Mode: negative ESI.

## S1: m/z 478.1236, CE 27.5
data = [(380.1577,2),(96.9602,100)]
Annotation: Formula candidates: C15H28NO14S- (100% of fragment height). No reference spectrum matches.

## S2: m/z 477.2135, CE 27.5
data = [(191.0352,46,"C10H7O4-"),(147.0452,6,"C9H7O2-"),(121.0296,100,"C7H5O2-"),(59.0139,7,"C2H3O2-")]
Annotation: Ion formula probably C25H33O9-. Class: Prenol lipids. Estimated probability 0.71.
Ranked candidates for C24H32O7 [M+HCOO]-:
CC(=O)OC1C2C(O)C(OC(=O)c3ccccc3)C3(C)C(O)CCC(C)C13OC2(C)C (0.14)
CC(=O)OC1C2CC3(OC2(C)C)C(C)CCC(O)C3(CO)C1OC(=O)c1ccccc1 (0.03)
not listed (0.83)

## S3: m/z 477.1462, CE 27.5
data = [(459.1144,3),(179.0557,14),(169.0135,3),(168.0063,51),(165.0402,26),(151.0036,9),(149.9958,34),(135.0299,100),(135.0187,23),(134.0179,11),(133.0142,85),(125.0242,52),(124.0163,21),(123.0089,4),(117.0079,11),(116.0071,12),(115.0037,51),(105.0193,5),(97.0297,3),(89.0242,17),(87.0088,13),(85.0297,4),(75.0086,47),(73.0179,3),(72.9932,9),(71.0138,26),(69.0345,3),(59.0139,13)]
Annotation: Fragments with one fitting formula: 125.0242 C6H5O3-, 115.0037 C4H3O4-, 89.0242 C3H5O3-, 87.0088 C3H3O3-, 75.0086 C2H3O3-, 72.9932 C2HO3-, 71.0138 C3H3O2-, 59.0139 C2H3O2-. No confident formula. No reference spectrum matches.

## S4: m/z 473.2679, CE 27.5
data = [(273.0753,20),(167.1080,100,"C10H15O2-"),(162.8387,17),(161.0974,21,"C11H13O-"),(151.1132,58,"C10H15O-"),(137.0973,17,"C9H13O-"),(123.0816,83,"C8H11O-"),(107.0503,24,"C7H7O-"),(97.0656,16,"C6H9O-"),(96.0419,15),(85.0663,17,"C5H9O-"),(83.0505,85,"C5H7O-"),(71.0503,16,"C4H7O-"),(67.0104,15),(61.9882,23),(59.0140,58,"C2H3O2-")]
Annotation: Ion formula probably C25H42ClO6-. Estimated probability 0.51.

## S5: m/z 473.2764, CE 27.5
data = [(473.2762,56,"C24H41O9- precursor"),(293.2126,47,"C18H29O3-"),(275.2012,5,"C18H27O2-"),(231.2126,3),(177.1648,4),(119.0350,8,"C4H7O4-"),(115.0401,38,"C5H7O3-"),(113.0245,9,"C5H5O3-"),(101.0245,14,"C4H5O3-"),(89.0244,22,"C3H5O3-"),(85.0296,6,"C4H5O2-"),(71.0138,25,"C3H3O2-"),(61.9883,4),(59.0138,100,"C2H3O2-"),(57.0346,4)]
Annotation: Likely formula C24H42O9 ([M-H]-, ion C24H41O9-). Class: Fatty Acyls. Estimated probability 0.84.

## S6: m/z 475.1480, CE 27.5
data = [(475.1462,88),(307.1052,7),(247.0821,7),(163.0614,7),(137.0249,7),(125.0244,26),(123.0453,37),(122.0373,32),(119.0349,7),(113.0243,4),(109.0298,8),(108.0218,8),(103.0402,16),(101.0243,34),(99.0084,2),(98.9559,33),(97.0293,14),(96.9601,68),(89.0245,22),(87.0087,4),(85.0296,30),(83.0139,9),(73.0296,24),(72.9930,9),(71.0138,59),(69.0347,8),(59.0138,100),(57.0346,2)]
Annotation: Formula candidates: C17H31O13S- (94% of fragment height). If right, neutral C16H30O11S, [M+HCOO]-. If C17H31O13S-: assigned ions: 247.0821 C10H15O7-, 163.0614 C6H11O5-, 137.0249 C7H5O3-, 125.0244 C6H5O3-, 123.0453 C7H7O2-, 119.0349 C4H7O4-, 109.0298 C6H5O2-, 103.0402 C4H7O3-, 101.0243 C4H5O3-, 97.0293 C5H5O2-, 96.9601 HO4S-, 89.0245 C3H5O3-, 87.0087 C3H3O3-, 85.0296 C4H5O2-, 83.0139 C4H3O2-, 73.0296 C3H5O2-, 72.9930 C2HO3-, 71.0138 C3H3O2-, 69.0347 C4H5O-, 59.0138 C2H3O2-. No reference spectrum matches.

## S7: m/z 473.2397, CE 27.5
data = [(251.1654,69,"C15H23O3-"),(189.1647,2),(137.0972,3),(113.0247,3),(99.0451,3),(89.0245,2),(71.0138,3),(59.0138,100,"C2H3O2-")]
Annotation: Ion formula probably C23H37O10-. Estimated probability 0.83.

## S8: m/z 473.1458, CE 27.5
data = [(295.0832,15,"C14H15O7-"),(281.1027,5,"C14H17O6-"),(209.0808,4),(197.0824,17,"C10H13O4-"),(195.0672,5,"C10H11O4-"),(191.0714,8,"C11H11O3-"),(177.0557,7,"C10H9O3-"),(173.0972,5,"C12H13O-"),(163.0767,3),(151.0763,5,"C9H11O2-"),(147.0454,41,"C9H7O2-"),(127.0038,59,"C5H3O4-"),(125.0608,85,"C7H9O2-"),(123.0454,7,"C7H7O2-"),(109.0661,6,"C7H9O-"),(107.0504,5,"C7H7O-"),(97.0661,9,"C6H9O-"),(96.9934,3),(85.0297,6,"C4H5O2-"),(83.0505,5,"C5H7O-"),(83.0140,100,"C4H3O2-"),(72.9930,22,"C2HO3-"),(71.0505,5,"C4H7O-"),(71.0140,3),(68.9984,4,"C3HO2-"),(61.9884,5),(59.0139,23,"C2H3O2-"),(55.0189,52,"C3H3O-")]
Annotation: Ion formula probably C24H25O10-. Estimated probability 0.75.

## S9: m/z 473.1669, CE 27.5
data = [(473.1675,2,"C21H29O12- precursor"),(185.0818,2),(179.0714,59,"C10H11O3-"),(164.0480,100,"C9H8O3-•"),(101.0245,2),(89.0244,3),(71.0138,3),(59.0138,17,"C2H3O2-")]
Annotation: [M-H]- of C21H30O12; a weak lead is C=CCc1cc(OC)c(O)c(OC2OC(COC3OCC(O)(CO)C3O)C(O)C(O)C2O)c1 or something close to it. Class: Organooxygen compounds. Estimated probability 0.50.

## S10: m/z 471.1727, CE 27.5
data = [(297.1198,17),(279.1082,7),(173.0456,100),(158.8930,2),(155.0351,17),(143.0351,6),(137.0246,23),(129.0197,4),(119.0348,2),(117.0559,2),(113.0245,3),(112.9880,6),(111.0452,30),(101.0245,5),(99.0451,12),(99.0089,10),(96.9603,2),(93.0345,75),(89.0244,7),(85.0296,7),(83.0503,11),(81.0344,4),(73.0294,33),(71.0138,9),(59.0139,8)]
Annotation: Fragments with one fitting formula: 155.0351 C7H7O4-, 143.0351 C6H7O4-, 111.0452 C6H7O2-, 99.0451 C5H7O2-, 99.0089 C4H3O3-, 93.0345 C6H5O-, 89.0244 C3H5O3-, 85.0296 C4H5O2-, 83.0503 C5H7O-, 73.0294 C3H5O2-, 71.0138 C3H3O2-, 59.0139 C2H3O2-. No confident formula. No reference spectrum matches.

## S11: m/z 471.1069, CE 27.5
data = [(411.2033,4),(315.0727,13,"C13H15O9-"),(301.0358,4),(297.0619,26,"C13H13O8-"),(249.1498,4,"C15H21O3-"),(201.1135,98,"C10H17O4-"),(183.1026,13,"C10H15O3-"),(157.0871,35,"C8H13O3-"),(153.0195,100,"C7H5O4-"),(151.0399,4),(135.0088,25),(113.0245,4),(109.0296,52,"C6H5O2-"),(101.0244,5,"C4H5O3-"),(96.9603,3),(91.0189,5),(89.0243,5,"C3H5O3-"),(85.0659,12,"C5H9O-"),(85.0296,3),(71.0138,8,"C3H3O2-"),(65.0398,3),(61.9882,5),(59.0139,47,"C2H3O2-")]
Annotation: Ion formula probably C21H24ClO10-. Estimated probability 0.61.

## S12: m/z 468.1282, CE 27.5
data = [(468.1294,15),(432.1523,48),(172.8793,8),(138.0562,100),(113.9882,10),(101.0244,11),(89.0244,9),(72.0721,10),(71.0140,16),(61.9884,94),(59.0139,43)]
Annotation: Precursor loses HCl to 432.1523. Fragments with one fitting formula: 138.0562 C7H8NO2-, 101.0244 C4H5O3-, 89.0244 C3H5O3-, 71.0140 C3H3O2-, 59.0139 C2H3O2-. No confident formula. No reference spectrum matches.

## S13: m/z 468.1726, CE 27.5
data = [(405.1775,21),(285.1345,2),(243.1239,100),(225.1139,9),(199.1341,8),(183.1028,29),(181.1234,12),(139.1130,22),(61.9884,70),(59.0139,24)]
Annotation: Formula candidates: C18H30NO13- (98% of fragment height); C19H34NO8S2- (98% of fragment height). If C18H30NO13-: fragment formulas: 243.1239 C12H19O5-, 225.1139 C12H17O4-, 199.1341 C11H19O3-, 183.1028 C10H15O3-, 181.1234 C11H17O2-, 139.1130 C9H15O-, 59.0139 C2H3O2-. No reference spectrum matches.

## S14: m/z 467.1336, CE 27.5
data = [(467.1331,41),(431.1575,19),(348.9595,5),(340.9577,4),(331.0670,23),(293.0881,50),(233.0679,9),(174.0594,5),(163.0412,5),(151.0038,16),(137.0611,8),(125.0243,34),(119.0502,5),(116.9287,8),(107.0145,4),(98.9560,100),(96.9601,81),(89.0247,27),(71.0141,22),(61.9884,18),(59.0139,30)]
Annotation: Precursor loses HCl to 431.1575. Fragments with one fitting formula: 137.0611 C8H9O2-, 125.0243 C6H5O3-, 89.0247 C3H5O3-, 71.0141 C3H3O2-, 59.0139 C2H3O2-. No confident formula. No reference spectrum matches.

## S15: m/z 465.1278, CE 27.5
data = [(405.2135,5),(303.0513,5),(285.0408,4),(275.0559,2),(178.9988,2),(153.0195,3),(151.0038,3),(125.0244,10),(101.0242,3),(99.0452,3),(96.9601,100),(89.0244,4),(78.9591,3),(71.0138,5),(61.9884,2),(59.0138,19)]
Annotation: Fragments with one fitting formula: 125.0244 C6H5O3-, 59.0138 C2H3O2-. Formula candidates: C20H25N4O5S2- (92% of fragment height). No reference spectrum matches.

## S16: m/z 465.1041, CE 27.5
data = [(405.2141,24),(303.0517,48,"C15H11O7-"),(285.1346,35),(285.0410,99,"C15H9O6-"),(217.0507,10,"C12H9O4-"),(199.0405,10,"C12H7O3-"),(178.9987,13),(177.0193,21,"C9H5O4-"),(176.0118,10),(175.0399,14,"C10H7O3-"),(167.0715,14,"C9H11O3-"),(163.0035,10),(153.0195,23,"C7H5O4-"),(151.0038,41),(149.0246,11,"C8H5O3-"),(125.0973,11,"C8H13O-"),(125.0244,100,"C6H5O3-"),(123.0815,13,"C8H11O-"),(119.0350,10,"C4H7O4-"),(113.0245,11,"C5H5O3-"),(107.0140,10),(101.0246,11,"C4H5O3-"),(99.0452,9,"C5H7O2-"),(89.0244,26,"C3H5O3-"),(83.0141,11,"C4H3O2-"),(71.0138,25,"C3H3O2-"),(59.0139,99,"C2H3O2-"),(57.0345,19,"C3H5O-")]
Annotation: Likely Taxifolin-3-glucoside, O=C1c2c(O)cc(O)cc2OC(c2ccc(O)c(O)c2)C1OC1OC(CO)C(O)C(O)C1O or a close isomer (C21H22O12, [M-H]-). Class: Flavonoids. Estimated probability 0.77.

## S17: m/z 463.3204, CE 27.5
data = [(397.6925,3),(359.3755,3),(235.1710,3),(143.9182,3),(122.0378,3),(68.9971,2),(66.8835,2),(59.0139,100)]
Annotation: Fragments with one fitting formula: 59.0139 C2H3O2-. Formula candidates: C31H43O3- (62% of fragment height). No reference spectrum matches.

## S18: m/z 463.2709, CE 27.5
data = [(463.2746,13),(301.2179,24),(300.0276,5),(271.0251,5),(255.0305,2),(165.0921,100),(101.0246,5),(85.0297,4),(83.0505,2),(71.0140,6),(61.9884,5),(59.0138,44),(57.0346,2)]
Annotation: Precursor loses C6H10O5 to 301.2179. Formula candidates: C26H39O7- (74% of fragment height); C27H35N4O3- (78% of fragment height). If right, neutral C26H40O7, [M-H]-. If C26H39O7-: assigned ions: 301.2179 C20H29O2-, 165.0921 C10H13O2-, 101.0246 C4H5O3-, 85.0297 C4H5O2-, 71.0140 C3H3O2-, 59.0138 C2H3O2-. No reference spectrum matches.

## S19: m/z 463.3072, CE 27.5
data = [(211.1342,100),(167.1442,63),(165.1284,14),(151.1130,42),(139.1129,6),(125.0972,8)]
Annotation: Formula candidates: C27H43O6- (97% of fragment height). If right, neutral C27H44O6, [M-H]-. If C27H43O6-: fragments: 211.1342 C12H19O3-, 167.1442 C11H19O-, 165.1284 C11H17O-, 151.1130 C10H15O-, 139.1129 C9H15O-, 125.0972 C8H13O-. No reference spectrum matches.

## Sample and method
Source given for the study: Illicium henryi
MS platform: Q Exactive
Project: Reference metabolome of Illicium henryi, several tissues, redundant spectra removed
